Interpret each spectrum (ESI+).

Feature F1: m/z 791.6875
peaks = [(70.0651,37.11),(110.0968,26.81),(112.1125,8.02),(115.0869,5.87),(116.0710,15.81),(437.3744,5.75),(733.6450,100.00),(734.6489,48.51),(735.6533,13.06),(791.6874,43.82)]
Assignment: Small ions: 116.0710 C5H10NO2+, 115.0869 C5H11N2O+, 112.1125 C7H14N+, 110.0968 C7H12N+, 70.0651 C4H8N+. Eluted at 26.8 min.

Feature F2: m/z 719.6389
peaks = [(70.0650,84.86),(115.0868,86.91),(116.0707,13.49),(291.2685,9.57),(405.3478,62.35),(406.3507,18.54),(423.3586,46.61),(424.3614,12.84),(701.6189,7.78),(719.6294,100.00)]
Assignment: Small ions: 116.0707 C5H10NO2+, 115.0868 C5H11N2O+, 70.0650 C4H8N+. Eluted at 26.8 min.

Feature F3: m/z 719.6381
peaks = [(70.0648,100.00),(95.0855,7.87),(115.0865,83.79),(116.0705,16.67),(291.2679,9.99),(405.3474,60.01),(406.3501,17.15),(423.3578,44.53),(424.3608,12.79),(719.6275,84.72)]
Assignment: Small ions: 116.0705 C5H10NO2+, 115.0865 C5H11N2O+, 95.0855 C7H11+, 70.0648 C4H8N+. Eluted at 26.7 min.

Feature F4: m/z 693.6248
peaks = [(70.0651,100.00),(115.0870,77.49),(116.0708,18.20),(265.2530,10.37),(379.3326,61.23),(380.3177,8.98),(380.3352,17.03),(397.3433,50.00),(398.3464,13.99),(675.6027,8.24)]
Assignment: Small ions: 116.0708 C5H10NO2+, 115.0870 C5H11N2O+, 70.0651 C4H8N+. Eluted at 26.9 min.

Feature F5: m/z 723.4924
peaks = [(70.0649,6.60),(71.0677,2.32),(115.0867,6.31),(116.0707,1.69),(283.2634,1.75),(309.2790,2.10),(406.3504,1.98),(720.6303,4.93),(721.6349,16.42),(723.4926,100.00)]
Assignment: Small ions: 116.0707 C5H10NO2+, 115.0867 C5H11N2O+, 70.0649 C4H8N+. Eluted at 26.7 min.

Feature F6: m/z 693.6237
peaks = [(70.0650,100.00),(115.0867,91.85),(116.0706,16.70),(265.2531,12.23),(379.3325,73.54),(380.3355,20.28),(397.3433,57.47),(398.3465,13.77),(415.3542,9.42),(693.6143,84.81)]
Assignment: Small ions: 116.0706 C5H10NO2+, 115.0867 C5H11N2O+, 70.0650 C4H8N+. Eluted at 26.7 min.

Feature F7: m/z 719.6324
peaks = [(70.0650,100.00,"C4H8N+"),(95.0856,6.95,"C7H11+"),(115.0867,86.62,"C5H11N2O+"),(116.0708,14.92,"C5H10NO2+"),(291.2686,7.17,"C20H35O+"),(405.3480,42.43,"C25H45N2O2+"),(406.3507,12.05),(423.3585,34.20,"C25H47N2O3+"),(424.3619,9.17),(719.6292,60.55,"C44H83N2O5+ precursor")]
Assignment: Ion C44H83N2O5+, likely [M+H]+ of C44H82N2O5; structure open. (p = 0.96). Eluted at 26.8 min.
Candidates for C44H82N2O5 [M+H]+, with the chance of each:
  CCCCCCCCC=CC(CCCCCCCCC(=O)NC(CCCN)C(=O)O)OC(=O)CCCCCCCC=CCCCCCCCCC: 0.13
  CCCCCCCCC=CCCCCCCCC(CC(=O)NC(CCCN)C(=O)O)OC(=O)CCCCCCCC=CCCCCCCCCC (in silico): 0.06
  not listed: 0.81

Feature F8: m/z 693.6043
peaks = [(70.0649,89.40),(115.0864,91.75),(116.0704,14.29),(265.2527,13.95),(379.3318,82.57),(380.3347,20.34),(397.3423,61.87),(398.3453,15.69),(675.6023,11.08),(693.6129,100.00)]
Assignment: Small ions: 116.0704 C5H10NO2+, 115.0864 C5H11N2O+, 70.0649 C4H8N+. Eluted at 26.6 min.

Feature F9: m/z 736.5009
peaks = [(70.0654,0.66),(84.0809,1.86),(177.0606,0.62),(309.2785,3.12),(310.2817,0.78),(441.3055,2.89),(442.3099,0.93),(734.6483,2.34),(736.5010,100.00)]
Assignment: Small ions: 84.0809 C5H10N+, 70.0654 C4H8N+. Eluted at 26.6 min.

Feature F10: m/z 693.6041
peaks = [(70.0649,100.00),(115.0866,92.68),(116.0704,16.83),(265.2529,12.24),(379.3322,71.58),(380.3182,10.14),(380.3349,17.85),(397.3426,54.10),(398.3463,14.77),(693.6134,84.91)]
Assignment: Small ions: 116.0704 C5H10NO2+, 115.0866 C5H11N2O+, 70.0649 C4H8N+. Eluted at 26.9 min.

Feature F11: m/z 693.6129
peaks = [(70.0649,93.36,"C4H8N+"),(115.0866,100.00,"C5H11N2O+"),(116.0704,17.03,"C5H10NO2+"),(265.2524,12.04,"C18H33O+"),(379.3320,75.68,"C23H43N2O2+"),(380.3194,10.44,"C26H40N2+•"),(380.3347,20.10),(397.3424,55.66,"C23H45N2O3+"),(398.3460,14.61),(693.6129,87.11,"C42H81N2O5+ precursor")]
Assignment: Ion C42H81N2O5+, likely [M+H]+ of C42H80N2O5; structure open. Likely class: Carboxylic acids and derivatives. (p = 0.97). Eluted at 27.0 min.
Candidates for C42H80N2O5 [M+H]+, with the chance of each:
  CCCCCCCCCCCCCCCC(CC(=O)NC(CCCN)C(=O)O)OC(=O)CCCCCCCCCC1CC1CCCCCC: 0.30
  CCCCCCCCCC=CCCCCCCCC(=O)OC(CCCCCCCCC)CCCCCCCC(=O)NC(CCCN)C(=O)O: 0.06
  CCCCCCCCC=CCCCCCCCCC(=O)OC(CCCCCCCCCCCCCCC)CC(=O)NC(CCCN)C(=O)O (in silico): 0.03
  not listed: 0.61

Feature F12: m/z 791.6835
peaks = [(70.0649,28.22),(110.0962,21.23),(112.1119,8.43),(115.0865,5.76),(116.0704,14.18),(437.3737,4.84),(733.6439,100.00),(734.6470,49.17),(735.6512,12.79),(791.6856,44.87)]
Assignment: Small ions: 116.0704 C5H10NO2+, 115.0865 C5H11N2O+, 112.1119 C7H14N+, 110.0962 C7H12N+, 70.0649 C4H8N+. Eluted at 26.5 min.

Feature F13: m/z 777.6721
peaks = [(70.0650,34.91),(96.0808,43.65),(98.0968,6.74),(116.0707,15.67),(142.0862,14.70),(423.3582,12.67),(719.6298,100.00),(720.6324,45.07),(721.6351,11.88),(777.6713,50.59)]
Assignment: Small ions: 116.0707 C5H10NO2+, 98.0968 C6H12N+, 96.0808 C6H10N+, 70.0650 C4H8N+. Eluted at 26.8 min.

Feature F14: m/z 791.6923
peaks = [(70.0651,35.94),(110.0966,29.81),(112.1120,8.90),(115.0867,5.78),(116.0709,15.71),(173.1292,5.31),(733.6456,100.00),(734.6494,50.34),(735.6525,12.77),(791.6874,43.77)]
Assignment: Small ions: 116.0709 C5H10NO2+, 115.0867 C5H11N2O+, 112.1120 C7H14N+, 110.0966 C7H12N+, 70.0651 C4H8N+. Eluted at 26.7 min.

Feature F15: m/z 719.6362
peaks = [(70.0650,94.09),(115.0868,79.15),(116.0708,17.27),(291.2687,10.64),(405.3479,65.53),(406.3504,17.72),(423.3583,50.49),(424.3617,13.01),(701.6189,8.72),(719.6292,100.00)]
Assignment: Small ions: 116.0708 C5H10NO2+, 115.0868 C5H11N2O+, 70.0650 C4H8N+. Eluted at 26.5 min.

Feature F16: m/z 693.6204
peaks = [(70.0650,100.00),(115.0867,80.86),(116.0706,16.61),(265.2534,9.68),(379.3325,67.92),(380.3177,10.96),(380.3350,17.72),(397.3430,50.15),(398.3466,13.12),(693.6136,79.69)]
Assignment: Small ions: 116.0706 C5H10NO2+, 115.0867 C5H11N2O+, 70.0650 C4H8N+. Eluted at 26.5 min.

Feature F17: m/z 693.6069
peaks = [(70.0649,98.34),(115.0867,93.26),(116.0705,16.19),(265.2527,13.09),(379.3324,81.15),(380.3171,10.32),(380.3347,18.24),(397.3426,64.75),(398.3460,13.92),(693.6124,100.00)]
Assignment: Small ions: 116.0705 C5H10NO2+, 115.0867 C5H11N2O+, 70.0649 C4H8N+. Eluted at 26.5 min.

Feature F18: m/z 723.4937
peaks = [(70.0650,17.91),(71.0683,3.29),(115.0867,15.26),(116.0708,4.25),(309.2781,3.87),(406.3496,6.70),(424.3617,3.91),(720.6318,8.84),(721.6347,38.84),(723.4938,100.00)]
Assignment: Small ions: 116.0708 C5H10NO2+, 115.0867 C5H11N2O+, 70.0650 C4H8N+. Eluted at 26.6 min.

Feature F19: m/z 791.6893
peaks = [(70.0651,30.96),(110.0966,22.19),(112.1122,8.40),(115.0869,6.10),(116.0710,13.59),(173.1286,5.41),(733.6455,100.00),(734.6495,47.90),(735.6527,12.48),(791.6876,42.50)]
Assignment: Small ions: 116.0710 C5H10NO2+, 115.0869 C5H11N2O+, 112.1122 C7H14N+, 110.0966 C7H12N+, 70.0651 C4H8N+. Eluted at 26.8 min.

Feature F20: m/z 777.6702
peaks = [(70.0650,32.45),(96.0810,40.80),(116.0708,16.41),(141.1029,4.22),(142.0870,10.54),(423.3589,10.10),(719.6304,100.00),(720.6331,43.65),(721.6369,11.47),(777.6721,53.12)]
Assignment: Small ions: 142.0870 C7H12NO2+, 116.0708 C5H10NO2+, 96.0810 C6H10N+, 70.0650 C4H8N+. Eluted at 26.9 min.

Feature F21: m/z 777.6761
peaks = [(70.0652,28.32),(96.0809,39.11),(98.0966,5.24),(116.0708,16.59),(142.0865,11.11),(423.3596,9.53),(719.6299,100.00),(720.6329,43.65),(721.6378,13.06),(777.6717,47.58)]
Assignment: Small ions: 116.0708 C5H10NO2+, 98.0966 C6H12N+, 96.0809 C6H10N+, 70.0652 C4H8N+. Eluted at 26.8 min.

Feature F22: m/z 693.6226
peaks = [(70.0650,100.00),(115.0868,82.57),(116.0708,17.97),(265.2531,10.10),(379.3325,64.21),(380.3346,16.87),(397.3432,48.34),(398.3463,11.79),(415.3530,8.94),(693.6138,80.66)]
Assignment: Small ions: 116.0708 C5H10NO2+, 115.0868 C5H11N2O+, 70.0650 C4H8N+. Eluted at 26.7 min.

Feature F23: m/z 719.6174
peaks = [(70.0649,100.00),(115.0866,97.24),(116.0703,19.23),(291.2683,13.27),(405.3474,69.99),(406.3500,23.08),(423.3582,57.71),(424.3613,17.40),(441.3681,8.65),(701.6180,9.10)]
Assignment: Small ions: 116.0703 C5H10NO2+, 115.0866 C5H11N2O+, 70.0649 C4H8N+. Eluted at 27.0 min.

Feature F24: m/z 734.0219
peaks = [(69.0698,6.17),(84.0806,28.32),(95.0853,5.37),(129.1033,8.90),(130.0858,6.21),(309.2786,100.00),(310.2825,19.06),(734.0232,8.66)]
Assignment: Small ions: 129.1033 C6H13N2O+, 95.0853 C7H11+, 84.0806 C5H10N+, 69.0698 C5H9+. Eluted at 26.6 min.

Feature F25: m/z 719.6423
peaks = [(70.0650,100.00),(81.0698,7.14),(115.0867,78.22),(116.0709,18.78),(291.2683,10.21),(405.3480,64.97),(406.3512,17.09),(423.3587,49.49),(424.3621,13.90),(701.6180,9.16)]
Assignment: Small ions: 116.0709 C5H10NO2+, 115.0867 C5H11N2O+, 81.0698 C6H9+, 70.0650 C4H8N+. Eluted at 26.9 min.

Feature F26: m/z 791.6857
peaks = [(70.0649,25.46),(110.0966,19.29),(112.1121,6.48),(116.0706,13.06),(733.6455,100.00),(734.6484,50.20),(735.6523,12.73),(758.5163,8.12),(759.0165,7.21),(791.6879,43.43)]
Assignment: Small ions: 116.0706 C5H10NO2+, 112.1121 C7H14N+, 110.0966 C7H12N+, 70.0649 C4H8N+. Eluted at 26.8 min.

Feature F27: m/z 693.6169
peaks = [(70.0649,98.24,"C4H8N+"),(115.0865,84.38,"C5H11N2O+"),(116.0707,17.99,"C5H10NO2+"),(265.2530,12.08,"C18H33O+"),(379.3320,78.91,"C23H43N2O2+"),(380.3176,11.13,"C23H42NO3+"),(380.3348,21.14),(397.3428,60.35,"C23H45N2O3+"),(398.3457,16.16),(693.6133,100.00,"C42H81N2O5+ precursor")]
Assignment: Ion C42H81N2O5+, likely [M+H]+ of C42H80N2O5; structure open. (p = 0.97). Eluted at 26.8 min.
Candidates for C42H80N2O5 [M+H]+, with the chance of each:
  CCCCCCCCCCCCCCCC(CC(=O)NC(CCCN)C(=O)O)OC(=O)CCCCCCCCCC1CC1CCCCCC: 0.30
  CCCCCCCCCC=CCCCCCCCC(=O)OC(CCCCCCCCC)CCCCCCCC(=O)NC(CCCN)C(=O)O: 0.06
  CCCCCCCCC=CCCCCCCCCC(=O)OC(CCCCCCCCCCCCCCC)CC(=O)NC(CCCN)C(=O)O (in silico): 0.03
  not listed: 0.61

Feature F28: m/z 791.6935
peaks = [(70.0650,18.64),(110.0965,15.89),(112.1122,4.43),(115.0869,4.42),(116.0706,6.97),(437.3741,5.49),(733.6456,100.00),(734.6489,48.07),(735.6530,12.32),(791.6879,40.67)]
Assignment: Small ions: 116.0706 C5H10NO2+, 110.0965 C7H12N+, 70.0650 C4H8N+. Eluted at 26.7 min.

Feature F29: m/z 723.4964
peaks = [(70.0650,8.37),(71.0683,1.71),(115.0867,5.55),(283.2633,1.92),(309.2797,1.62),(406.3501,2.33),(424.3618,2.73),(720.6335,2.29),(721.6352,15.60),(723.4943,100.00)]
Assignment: Small ions: 115.0867 C5H11N2O+, 70.0650 C4H8N+. Eluted at 26.7 min.

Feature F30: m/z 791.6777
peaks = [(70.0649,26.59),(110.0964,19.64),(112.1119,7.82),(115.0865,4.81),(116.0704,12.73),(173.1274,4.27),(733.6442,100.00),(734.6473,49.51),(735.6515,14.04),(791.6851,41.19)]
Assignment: Small ions: 116.0704 C5H10NO2+, 112.1119 C7H14N+, 110.0964 C7H12N+, 70.0649 C4H8N+. Eluted at 26.6 min.

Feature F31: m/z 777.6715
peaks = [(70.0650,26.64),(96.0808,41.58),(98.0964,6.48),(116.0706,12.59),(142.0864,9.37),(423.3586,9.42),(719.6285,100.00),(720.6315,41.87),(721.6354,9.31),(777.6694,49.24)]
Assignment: Small ions: 116.0706 C5H10NO2+, 98.0964 C6H12N+, 96.0808 C6H10N+, 70.0650 C4H8N+. Eluted at 26.8 min.

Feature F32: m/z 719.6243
peaks = [(70.0649,100.00,"C4H8N+"),(115.0866,91.65,"C5H11N2O+"),(116.0706,19.71,"C5H10NO2+"),(291.2683,10.02,"C20H35O+"),(405.3476,57.76,"C25H45N2O2+"),(406.3507,15.66),(423.3579,42.02,"C25H47N2O3+"),(424.3617,10.64),(701.6179,7.91,"C44H81N2O4+ (loss of H2O)"),(719.6285,78.47,"C44H83N2O5+ precursor")]
Assignment: Ion C44H83N2O5+, likely [M+H]+ of C44H82N2O5; structure open. Likely class: Carboxylic acids and derivatives. (p = 0.96). Eluted at 26.5 min.
Candidates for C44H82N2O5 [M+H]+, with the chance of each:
  CCCCCCCCC=CC(CCCCCCCCC(=O)NC(CCCN)C(=O)O)OC(=O)CCCCCCCC=CCCCCCCCCC: 0.13
  CCCCCCCCC=CCCCCCCCC(CC(=O)NC(CCCN)C(=O)O)OC(=O)CCCCCCCC=CCCCCCCCCC (in silico): 0.06
  not listed: 0.81

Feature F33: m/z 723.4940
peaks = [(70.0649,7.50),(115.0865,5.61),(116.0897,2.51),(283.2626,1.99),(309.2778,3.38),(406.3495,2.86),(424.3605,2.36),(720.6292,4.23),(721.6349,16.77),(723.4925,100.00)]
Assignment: Small ions: 115.0865 C5H11N2O+, 70.0649 C4H8N+. Eluted at 26.7 min.

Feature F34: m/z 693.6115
peaks = [(70.0650,84.28,"C4H8N+"),(115.0867,88.72,"C5H11N2O+"),(116.0707,15.36,"C5H10NO2+"),(265.2527,11.54,"C18H33O+"),(379.3325,75.68,"C23H43N2O2+"),(380.3188,10.60),(380.3353,21.11),(397.3429,60.01,"C23H45N2O3+"),(398.3468,14.47),(693.6135,100.00,"C42H81N2O5+ precursor")]
Assignment: Ion C42H81N2O5+, likely [M+H]+ of C42H80N2O5; structure open. (p = 0.97). Eluted at 26.8 min.
Candidates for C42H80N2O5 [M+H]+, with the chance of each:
  CCCCCCCCCCCCCCCC(CC(=O)NC(CCCN)C(=O)O)OC(=O)CCCCCCCCCC1CC1CCCCCC: 0.30
  CCCCCCCCCC=CCCCCCCCC(=O)OC(CCCCCCCCC)CCCCCCCC(=O)NC(CCCN)C(=O)O: 0.06
  CCCCCCCCC=CCCCCCCCCC(=O)OC(CCCCCCCCCCCCCCC)CC(=O)NC(CCCN)C(=O)O (in silico): 0.03
  not listed: 0.61

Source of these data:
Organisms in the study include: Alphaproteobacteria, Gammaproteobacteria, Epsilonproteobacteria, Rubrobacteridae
Instrument: maXis
Preparation in this study: Cultures (100 mL, mostly ASW/HD 1:10) grown 3-5 days; biomass extracted with acetone, reconstituted in acetonitrile; UPLC C18 column, positive ESI, Bruker maXis HD QToF, data-dependent MS/MS.
Method: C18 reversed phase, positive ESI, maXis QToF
Extract: acetone extract of biomass
Material: bacterial cells
Study: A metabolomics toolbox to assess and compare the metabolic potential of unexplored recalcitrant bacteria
